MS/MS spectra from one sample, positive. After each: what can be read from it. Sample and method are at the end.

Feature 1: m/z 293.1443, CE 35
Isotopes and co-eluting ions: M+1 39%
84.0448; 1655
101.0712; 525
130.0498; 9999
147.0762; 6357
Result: The ion at 147.0762 would be the monomer if this is a proton-bound dimer. Fragments with one fitting formula: 130.0498 C5H8NO3+, 101.0712 C4H9N2O+, 84.0448 C4H6NO+. RT = 7.5 min

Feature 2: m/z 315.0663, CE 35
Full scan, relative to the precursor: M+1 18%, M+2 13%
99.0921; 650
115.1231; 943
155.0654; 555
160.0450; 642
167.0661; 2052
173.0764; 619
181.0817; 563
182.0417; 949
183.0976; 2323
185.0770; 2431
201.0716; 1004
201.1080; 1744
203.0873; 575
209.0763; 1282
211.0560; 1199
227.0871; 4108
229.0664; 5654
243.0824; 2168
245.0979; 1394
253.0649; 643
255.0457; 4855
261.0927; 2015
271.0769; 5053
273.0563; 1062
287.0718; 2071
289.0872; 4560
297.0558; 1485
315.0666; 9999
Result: Precursor loses CO to 287.0718, CO2 to 271.0769, C2H4O2 to 255.0457, C3H2O3 to 229.0664. Fragments with one fitting formula: 99.0921 C5H11N2+. RT = 7.9 min

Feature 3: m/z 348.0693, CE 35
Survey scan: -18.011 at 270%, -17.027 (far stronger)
97.0296; 581
132.0660; 586 "C5H10NO3+"
136.0616; 9999
215.1380; 447
225.0568; 470
243.0664; 633
Result: [M+H]+ of C10H14N5O7P; best candidate, uncertain: adenosine 5'-monophosphate, Nc1ncnc2c1ncn2C1OC(COP(=O)(O)O)C(O)C1O. RT = 7.8 min.
Possible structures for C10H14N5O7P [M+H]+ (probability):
  adenosine 5'-monophosphate, Nc1ncnc2c1ncn2C1OC(COP(=O)(O)O)C(O)C1O: 55%
  2'-Adenylic acid, Nc1ncnc2c1ncn2C1OC(CO)C(O)C1OP(=O)(O)O: 5%
  other: 40%

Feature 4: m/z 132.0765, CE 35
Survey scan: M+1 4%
86.0515; 586
90.0553; 9525 "C3H8NO2+"
132.0766; 9999 "C4H10N3O2+ precursor"
Result: [M+H]+ of C4H9N3O2; best candidate, uncertain: Creatine, CN(CC(=O)O)C(=N)N. Likely class: Carboxylic acids and derivatives. RT = 7.8 min.
Possible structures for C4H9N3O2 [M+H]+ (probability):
  Creatine, CN(CC(=O)O)C(=N)N: 67%
  other: 33%

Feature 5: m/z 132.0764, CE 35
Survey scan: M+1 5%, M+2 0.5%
90.0553; 9999 "C3H8NO2+"
132.0766; 9389 "C4H10N3O2+ precursor"
Result: Likely Creatine, CN(CC(=O)O)C(=N)N (C4H9N3O2, [M+H]+). Likely class: Carboxylic acids and derivatives. RT = 7.5 min.
Possible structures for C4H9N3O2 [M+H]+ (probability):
  Creatine, CN(CC(=O)O)C(=N)N: 85%
  other: 15%

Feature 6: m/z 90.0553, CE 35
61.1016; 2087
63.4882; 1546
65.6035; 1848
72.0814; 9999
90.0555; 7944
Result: Ion formula C3H8NO2+; adduct and structure open. A better scan would help confirm this. Much of the strong signal is not assigned to this ion. RT = 7.8 min

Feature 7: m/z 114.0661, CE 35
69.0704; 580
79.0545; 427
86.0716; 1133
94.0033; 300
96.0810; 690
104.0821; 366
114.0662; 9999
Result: [M+H]+ of C4H7N3O; probably Creatinine, CN1CC(=O)NC1=N or a near isomer. RT = 7.5 min

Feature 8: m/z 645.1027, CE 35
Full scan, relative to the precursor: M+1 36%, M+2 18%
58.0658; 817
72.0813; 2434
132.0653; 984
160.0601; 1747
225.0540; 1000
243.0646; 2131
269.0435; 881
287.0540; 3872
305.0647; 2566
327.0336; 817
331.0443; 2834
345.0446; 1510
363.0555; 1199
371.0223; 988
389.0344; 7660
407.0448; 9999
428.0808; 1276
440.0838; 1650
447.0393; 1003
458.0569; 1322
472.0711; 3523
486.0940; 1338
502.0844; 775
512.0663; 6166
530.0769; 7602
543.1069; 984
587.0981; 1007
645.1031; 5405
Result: Fragments with one fitting formula: 132.0653 C5H10NO3+, 72.0813 C4H10N+, 58.0658 C3H8N+. RT = 7.9 min

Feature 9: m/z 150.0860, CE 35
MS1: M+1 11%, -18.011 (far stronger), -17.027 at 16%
86.0515; 6181
87.0548; 1418
103.0779; 512
133.0597; 9999 "C4H9N2O3+"
150.0861; 747 "C4H12N3O3+ precursor"
Result: Ion formula probably C4H12N3O3+. This ion alone may not settle the call. RT = 7.4 min

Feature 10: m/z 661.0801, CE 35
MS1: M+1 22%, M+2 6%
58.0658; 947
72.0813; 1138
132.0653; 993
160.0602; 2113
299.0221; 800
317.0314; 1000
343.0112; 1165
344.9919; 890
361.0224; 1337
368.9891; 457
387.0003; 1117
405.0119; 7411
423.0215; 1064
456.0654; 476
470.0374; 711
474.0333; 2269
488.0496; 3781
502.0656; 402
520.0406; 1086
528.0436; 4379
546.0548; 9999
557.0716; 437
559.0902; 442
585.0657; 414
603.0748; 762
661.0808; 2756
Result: Fragments with one fitting formula: 132.0653 C5H10NO3+, 72.0813 C4H10N+, 58.0658 C3H8N+. RT = 7.9 min

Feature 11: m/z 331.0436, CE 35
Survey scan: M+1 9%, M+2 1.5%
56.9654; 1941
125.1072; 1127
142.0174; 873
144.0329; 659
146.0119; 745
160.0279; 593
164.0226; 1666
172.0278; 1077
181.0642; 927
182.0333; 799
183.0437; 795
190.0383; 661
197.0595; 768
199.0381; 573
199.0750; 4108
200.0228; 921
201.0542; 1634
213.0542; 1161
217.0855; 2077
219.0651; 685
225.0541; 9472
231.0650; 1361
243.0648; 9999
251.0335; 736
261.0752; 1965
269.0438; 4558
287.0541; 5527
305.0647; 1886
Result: Precursor loses CO2 to 287.0541. Fragments with one fitting formula: 125.1072 C7H13N2+. RT = 7.7 min

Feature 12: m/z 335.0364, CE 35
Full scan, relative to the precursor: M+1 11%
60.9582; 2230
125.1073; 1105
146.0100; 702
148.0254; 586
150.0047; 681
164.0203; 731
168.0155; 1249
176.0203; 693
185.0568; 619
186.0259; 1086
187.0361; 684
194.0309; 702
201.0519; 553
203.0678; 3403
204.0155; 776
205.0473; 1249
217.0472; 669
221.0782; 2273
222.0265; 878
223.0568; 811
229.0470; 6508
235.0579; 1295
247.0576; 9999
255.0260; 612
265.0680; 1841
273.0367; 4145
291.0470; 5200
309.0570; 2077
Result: Precursor loses CO2 to 291.0470. Fragments with one fitting formula: 125.1073 C7H13N2+. RT = 7.9 min

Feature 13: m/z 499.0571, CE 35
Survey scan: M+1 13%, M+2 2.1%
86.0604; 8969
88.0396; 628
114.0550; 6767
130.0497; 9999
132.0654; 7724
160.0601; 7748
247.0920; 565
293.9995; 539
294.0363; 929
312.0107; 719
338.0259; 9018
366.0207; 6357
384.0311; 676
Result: Fragments with one fitting formula: 132.0654 C5H10NO3+, 130.0497 C5H8NO3+, 114.0550 C5H8NO2+, 88.0396 C3H6NO2+, 86.0604 C4H8NO+. RT = 8.0 min

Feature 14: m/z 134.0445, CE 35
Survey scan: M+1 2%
60.0450; 1438 "C2H6NO+"
88.0396; 9999 "C3H6NO2+"
134.0448; 416 "C4H8NO4+ precursor"
Result: Ion C4H8NO4+, likely [M+H]+ of C4H7NO4; structure open. Likely class: Carboxylic acids and derivatives. RT = 7.9 min.
Possible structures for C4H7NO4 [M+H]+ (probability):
  Iminodiacetic acid, O=C(O)CNCC(=O)O: 39%
  (formyloxymethylamino)methyl formate, O=COCNCOC=O: 9%
  other: 52%

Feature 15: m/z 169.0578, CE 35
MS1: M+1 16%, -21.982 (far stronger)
74.8959; 1059
78.0332; 1039 "C5H4N+"
93.0704; 1485
107.0859; 1687
109.1015; 2108
151.0475; 9999 "C5H8N2NaO2+"
152.0321; 4040 "C5H7NNaO3+"
169.0589; 1247 "C5H10N2NaO3+ precursor"
Result: [M+Na]+ of C5H10N2O3; best candidate, uncertain: Glutamine, NC(=O)CCC(N)C(=O)O. RT = 7.7 min.
Possible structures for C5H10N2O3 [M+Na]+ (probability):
  Glutamine, NC(=O)CCC(N)C(=O)O: 55%
  other: 45%

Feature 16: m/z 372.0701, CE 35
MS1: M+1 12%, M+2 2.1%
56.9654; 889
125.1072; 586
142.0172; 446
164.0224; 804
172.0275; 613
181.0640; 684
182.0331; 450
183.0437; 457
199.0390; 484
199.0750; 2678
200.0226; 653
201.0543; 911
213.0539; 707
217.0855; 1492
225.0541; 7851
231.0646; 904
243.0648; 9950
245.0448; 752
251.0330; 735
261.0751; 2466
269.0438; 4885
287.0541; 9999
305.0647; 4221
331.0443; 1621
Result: Likely calcium adduct ion: CaC12H18N3O8+. RT = 7.9 min

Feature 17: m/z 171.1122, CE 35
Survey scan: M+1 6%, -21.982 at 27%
72.0449; 687 "C3H6NO+"
83.0859; 293 "C6H11+"
84.0448; 3630 "C4H6NO+"
89.0713; 1373 "C3H9N2O+"
114.0916; 349 "C6H12NO+"
125.1073; 2927 "C7H13N2+"
126.0911; 425 "C7H12NO+"
130.0498; 5390
142.0864; 400 "C7H12NO2+"
153.1021; 231 "C8H13N2O+"
154.0860; 511 "C8H12NO2+"
171.1125; 9999 "C8H15N2O2+ precursor"
Result: Ion C8H15N2O2+, likely [M+H]+ of C8H14N2O2; structure open. Likely class: Carboxylic acids and derivatives. RT = 7.5 min.
Possible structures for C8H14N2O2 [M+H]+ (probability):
  2-(2-cyanoethylamino)-3-methylbutanoic acid, CC(C)C(NCCC#N)C(=O)O: 7%
  CC1=NCCCCC(C(=O)O)N1: 6%
  other: 87%

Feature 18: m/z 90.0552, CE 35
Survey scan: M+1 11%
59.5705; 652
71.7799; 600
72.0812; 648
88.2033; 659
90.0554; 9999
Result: Ion formula C3H8NO2+; adduct and structure open. Possibly formed in the source. RT = 7.4 min

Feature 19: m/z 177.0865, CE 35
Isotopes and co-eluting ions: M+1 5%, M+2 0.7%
88.0397; 920 "C3H6NO2+"
114.0551; 831 "C5H8NO2+"
131.0814; 4465 "C5H11N2O2+"
132.0654; 6991 "C5H10NO3+"
134.0447; 1169 "C4H8NO4+"
159.0761; 2120 "C6H11N2O3+"
160.0602; 9999 "C6H10NO4+"
177.0868; 3972 "C6H13N2O4+ precursor"
Result: Likely 2-[2-aminoethyl(carboxymethyl)amino]acetic acid, NCCN(CC(=O)O)CC(=O)O (C6H12N2O4, [M+H]+). Likely class: Carboxylic acids and derivatives. RT = 7.7 min.
Possible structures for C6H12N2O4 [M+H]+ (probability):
  2-[2-aminoethyl(carboxymethyl)amino]acetic acid, NCCN(CC(=O)O)CC(=O)O: 70%
  Ethylenediaminediacetic acid, O=C(O)CNCCNCC(=O)O: 4%
  other: 26%

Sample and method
Organism: Mus musculus
MS platform: Thermo Q Exactive Orbitrap
Preparation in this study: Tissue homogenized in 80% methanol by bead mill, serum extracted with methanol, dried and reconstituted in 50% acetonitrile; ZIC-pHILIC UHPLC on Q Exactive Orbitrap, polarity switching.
This injection: time: embryonic day 10; genotype: wild type dam; material: maternal serum; treatment: 13C-glucose infusion of dam for 3 hours; health: normal pregnancy (euglycemic)
Data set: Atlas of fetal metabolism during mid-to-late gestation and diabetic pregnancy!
